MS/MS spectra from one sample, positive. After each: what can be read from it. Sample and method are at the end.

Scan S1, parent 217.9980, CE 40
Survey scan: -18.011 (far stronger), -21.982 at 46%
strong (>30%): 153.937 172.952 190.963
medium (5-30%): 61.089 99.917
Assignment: Reads as inorganic or metal-containing ion. RT = 11.0 min

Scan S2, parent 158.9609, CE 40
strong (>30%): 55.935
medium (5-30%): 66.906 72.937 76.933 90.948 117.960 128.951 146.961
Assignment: Reads as inorganic or metal-containing ion. A better scan would help confirm this. RT = 11.0 min

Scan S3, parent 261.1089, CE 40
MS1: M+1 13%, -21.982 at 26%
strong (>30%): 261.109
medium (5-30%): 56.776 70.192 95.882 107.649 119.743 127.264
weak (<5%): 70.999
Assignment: Composition C13H18NaO4+; not identified further. This ion alone may not settle the call. RT = 11.0 min

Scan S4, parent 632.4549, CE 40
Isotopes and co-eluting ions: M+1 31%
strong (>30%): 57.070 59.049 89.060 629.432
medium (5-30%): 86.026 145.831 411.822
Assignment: Unassigned. RT = 11.0 min

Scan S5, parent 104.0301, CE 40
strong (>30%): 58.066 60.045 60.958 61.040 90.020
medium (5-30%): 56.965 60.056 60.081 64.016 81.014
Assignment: Unassigned. RT = 11.1 min

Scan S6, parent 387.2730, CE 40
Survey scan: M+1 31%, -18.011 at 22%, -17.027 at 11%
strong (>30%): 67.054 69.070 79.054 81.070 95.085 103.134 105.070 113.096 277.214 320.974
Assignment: Tentative composition C21H39O6+. RT = 11.1 min.
Peaks: 67.054 C5H7+ | 69.070 C5H9+ | 79.054 C6H7+ | 81.070 C6H9+ | 95.085 C7H11+ | 105.070 C8H9+ | 113.096 C7H13O+

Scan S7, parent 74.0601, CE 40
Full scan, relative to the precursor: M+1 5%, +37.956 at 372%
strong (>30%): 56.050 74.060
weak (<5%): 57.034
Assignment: Tentatively Aminoacetone, CC(=O)CN (C3H7NO, [M+H]+). RT = 11.1 min.
Peaks: 56.050 C3H6N+ (H2O lost) | 57.034 C3H5O+ (NH3 lost) | 74.060 precursor
Chance of each structure for C3H7NO [M+H]+: Aminoacetone, CC(=O)CN 52% | none of these 48%

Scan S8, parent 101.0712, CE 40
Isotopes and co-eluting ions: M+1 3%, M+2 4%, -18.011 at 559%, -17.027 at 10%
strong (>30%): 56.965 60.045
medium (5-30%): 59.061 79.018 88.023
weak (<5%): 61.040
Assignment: Tentative composition C4H9N2O+. RT = 11.1 min.
Peaks: 59.061 C2H7N2+ (C2H2O lost) | 60.045 C2H6NO+ (C2H3N lost)

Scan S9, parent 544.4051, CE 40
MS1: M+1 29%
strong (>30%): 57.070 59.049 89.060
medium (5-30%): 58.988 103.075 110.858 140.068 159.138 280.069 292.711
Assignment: Tentative composition C26H58NO10+. This spectrum alone may not be enough to confirm it. RT = 11.1 min.
Peaks: 57.070 C4H9+ | 59.049 C3H7O+ | 89.060 C4H9O2+ | 103.075 C5H11O2+ | 159.138 C9H19O2+

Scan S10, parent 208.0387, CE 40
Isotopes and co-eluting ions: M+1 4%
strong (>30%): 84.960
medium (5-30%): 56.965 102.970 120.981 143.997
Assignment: Reads as inorganic or metal-containing ion. RT = 11.1 min

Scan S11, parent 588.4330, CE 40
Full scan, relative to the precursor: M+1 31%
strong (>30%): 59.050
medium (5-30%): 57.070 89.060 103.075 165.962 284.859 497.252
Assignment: Tentative composition C28H62NO11+. RT = 11.1 min.
Peaks: 57.070 C4H9+ | 59.050 C3H7O+ | 89.060 C4H9O2+ | 103.075 C5H11O2+
Chance of each structure for C28H58O11 [M+NH4]+: CC(CO)OCC(C)OCC(C)OCC(C)OCC(C)OCC(C)OCC(C)OCC(C)OCCOCCO (in silico) 13% | none of these 87%

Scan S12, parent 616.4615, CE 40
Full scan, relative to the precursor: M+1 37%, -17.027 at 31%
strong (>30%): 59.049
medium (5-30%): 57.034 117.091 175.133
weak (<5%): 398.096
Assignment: [M+NH4]+ of C30H62O11, probably PPG (10), CC(O)COC(C)COC(C)COC(C)COC(C)COC(C)COC(C)COC(C)COC(C)COC(C)CO. Class: Organooxygen compounds. RT = 11.1 min.
Peaks: 57.034 C3H5O+ | 59.049 C3H7O+ | 117.091 C6H13O2+ | 175.133 C9H19O3+
Chance of each structure for C30H62O11 [M+NH4]+: PPG (10), CC(O)COC(C)COC(C)COC(C)COC(C)COC(C)COC(C)COC(C)COC(C)COC(C)CO 80% | CC(O)COC(C)COC(C)COC(C)COC(C)COCC(C)OCC(C)OCC(C)OCC(C)OCC(C)O 6% | none of these 14%

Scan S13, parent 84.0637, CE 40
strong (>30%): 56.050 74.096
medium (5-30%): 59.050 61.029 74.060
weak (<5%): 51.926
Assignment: Ion C4H7N2+, likely [M+H]+ of C4H6N2; structure open. What was isolated is the M+1 isotope of that ion. The spectrum may be mixed. RT = 11.1 min

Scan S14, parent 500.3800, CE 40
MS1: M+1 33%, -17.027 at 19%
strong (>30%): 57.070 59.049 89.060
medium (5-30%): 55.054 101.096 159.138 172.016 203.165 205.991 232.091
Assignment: Not annotated. RT = 11.1 min

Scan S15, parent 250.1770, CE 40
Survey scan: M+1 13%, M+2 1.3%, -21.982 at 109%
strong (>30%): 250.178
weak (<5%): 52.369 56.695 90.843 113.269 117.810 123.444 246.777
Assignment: Composition C13H25NNaO2+; not identified further. This ion alone may not settle the call. RT = 11.2 min

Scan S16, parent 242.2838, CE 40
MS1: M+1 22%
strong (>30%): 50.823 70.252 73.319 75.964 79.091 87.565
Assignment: Composition C16H36N+; not identified further. A better scan would help confirm this. Some main peaks are unassigned, so the spectrum may be mixed. RT = 11.2 min

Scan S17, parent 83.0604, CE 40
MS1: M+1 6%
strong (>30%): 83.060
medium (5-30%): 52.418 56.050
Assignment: Ion C4H7N2+, likely [M+H]+ of C4H6N2; structure open. A better scan would help confirm this. RT = 11.2 min.
Peaks: 56.050 C3H6N+ (HCN lost) | 83.060 precursor
Chance of each structure for C4H6N2 [M+H]+: Fomepizole, Cc1cn[nH]c1 13% | 1-Methylimidazole, Cn1ccnc1 4% | none of these 83%

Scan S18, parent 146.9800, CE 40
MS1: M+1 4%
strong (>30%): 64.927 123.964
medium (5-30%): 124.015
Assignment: Reads as inorganic or metal-containing ion. RT = 11.2 min

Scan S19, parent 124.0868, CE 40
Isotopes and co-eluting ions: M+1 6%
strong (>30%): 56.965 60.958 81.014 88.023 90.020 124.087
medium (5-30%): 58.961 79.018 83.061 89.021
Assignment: Tentative composition C6H10N3+. This ion alone may not settle the call. Some main peaks are unassigned, so the spectrum may be mixed. RT = 11.2 min

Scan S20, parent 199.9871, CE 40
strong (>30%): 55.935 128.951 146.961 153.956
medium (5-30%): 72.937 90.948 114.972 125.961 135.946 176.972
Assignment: Reads as inorganic or metal-containing ion. RT = 11.2 min

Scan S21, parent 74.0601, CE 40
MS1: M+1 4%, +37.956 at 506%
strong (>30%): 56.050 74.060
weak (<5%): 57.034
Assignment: Tentatively Aminoacetone, CC(=O)CN (C3H7NO, [M+H]+). RT = 11.2 min.
Peaks: 56.050 C3H6N+ (H2O lost) | 57.034 C3H5O+ (NH3 lost) | 74.060 precursor
Chance of each structure for C3H7NO [M+H]+: Aminoacetone, CC(=O)CN 52% | none of these 48%

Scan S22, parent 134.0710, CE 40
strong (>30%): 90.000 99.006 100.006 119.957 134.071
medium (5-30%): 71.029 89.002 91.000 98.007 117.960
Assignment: Tentative composition C7H8N3+. This spectrum alone may not be enough to confirm it. Some main peaks are unassigned, so the spectrum may be mixed. The spectrum may be mixed. RT = 11.3 min

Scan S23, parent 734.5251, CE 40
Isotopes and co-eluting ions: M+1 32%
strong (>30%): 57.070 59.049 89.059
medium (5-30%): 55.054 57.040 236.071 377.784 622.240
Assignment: Tentative composition C35H76NO14+. This spectrum alone may not be enough to confirm it. RT = 11.3 min.
Peaks: 55.054 C4H7+ | 57.070 C4H9+ | 59.049 C3H7O+ | 89.059 C4H9O2+ | 236.071 C15H10NO2+

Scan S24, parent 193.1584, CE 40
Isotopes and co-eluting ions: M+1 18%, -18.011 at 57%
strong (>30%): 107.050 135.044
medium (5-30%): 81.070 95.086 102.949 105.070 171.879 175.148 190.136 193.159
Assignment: Composition C13H21O+; not identified further. RT = 11.3 min

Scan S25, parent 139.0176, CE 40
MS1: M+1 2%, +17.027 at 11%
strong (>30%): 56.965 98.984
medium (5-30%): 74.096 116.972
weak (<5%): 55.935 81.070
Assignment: Reads as inorganic or metal-containing ion. RT = 11.3 min

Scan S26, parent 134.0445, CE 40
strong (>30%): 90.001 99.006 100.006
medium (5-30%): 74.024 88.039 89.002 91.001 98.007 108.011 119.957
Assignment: Composition C4H8NO4+; not identified further. Some main peaks are unassigned, so the spectrum may be mixed. RT = 11.3 min

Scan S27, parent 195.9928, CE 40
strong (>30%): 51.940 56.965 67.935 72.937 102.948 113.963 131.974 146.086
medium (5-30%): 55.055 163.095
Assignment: Reads as inorganic or metal-containing ion. RT = 11.3 min

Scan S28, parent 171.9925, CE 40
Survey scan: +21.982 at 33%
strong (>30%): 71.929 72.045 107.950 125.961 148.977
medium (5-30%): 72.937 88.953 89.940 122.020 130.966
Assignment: Reads as inorganic or metal-containing ion. RT = 11.3 min

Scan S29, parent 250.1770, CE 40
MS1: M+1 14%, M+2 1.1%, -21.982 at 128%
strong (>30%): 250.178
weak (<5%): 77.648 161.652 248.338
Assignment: Composition C13H25NNaO2+; not identified further. This ion alone may not settle the call. RT = 11.3 min

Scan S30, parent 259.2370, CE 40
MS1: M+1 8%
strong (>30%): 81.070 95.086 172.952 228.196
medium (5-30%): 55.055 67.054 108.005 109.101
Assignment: Tentative composition C14H31N2O2+. RT = 11.3 min.
Peaks: 55.055 C4H7+ | 67.054 C5H7+ | 81.070 C6H9+ | 95.086 C7H11+ | 109.101 C8H13+ | 228.196 C13H26NO2+ (CH5N lost)

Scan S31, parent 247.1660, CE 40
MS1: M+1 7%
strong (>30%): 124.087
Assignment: Tentative composition C12H19N6+. RT = 11.4 min.
Peaks: 124.087 C6H10N3+

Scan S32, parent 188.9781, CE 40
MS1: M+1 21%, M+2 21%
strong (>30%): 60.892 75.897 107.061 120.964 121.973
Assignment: Reads as inorganic or metal-containing ion. RT = 11.4 min

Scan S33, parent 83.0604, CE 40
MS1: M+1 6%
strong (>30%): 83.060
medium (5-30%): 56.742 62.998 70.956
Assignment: Composition C4H7N2+; not identified further. A better scan would help confirm this. RT = 11.4 min

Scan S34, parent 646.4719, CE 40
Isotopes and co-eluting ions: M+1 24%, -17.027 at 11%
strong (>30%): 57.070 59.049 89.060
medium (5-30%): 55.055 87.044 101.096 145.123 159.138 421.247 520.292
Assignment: Tentative composition C31H68NO12+. This spectrum alone may not be enough to confirm it. RT = 11.4 min.
Peaks: 55.055 C4H7+ | 57.070 C4H9+ | 59.049 C3H7O+ | 87.044 C4H7O2+ | 89.060 C4H9O2+ | 101.096 C6H13O+ | 159.138 C9H19O2+

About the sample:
Organism: Canis lupus familiaris
Mass spectrometer: Thermo Q Exactive Orbitrap
Material: serum
Sample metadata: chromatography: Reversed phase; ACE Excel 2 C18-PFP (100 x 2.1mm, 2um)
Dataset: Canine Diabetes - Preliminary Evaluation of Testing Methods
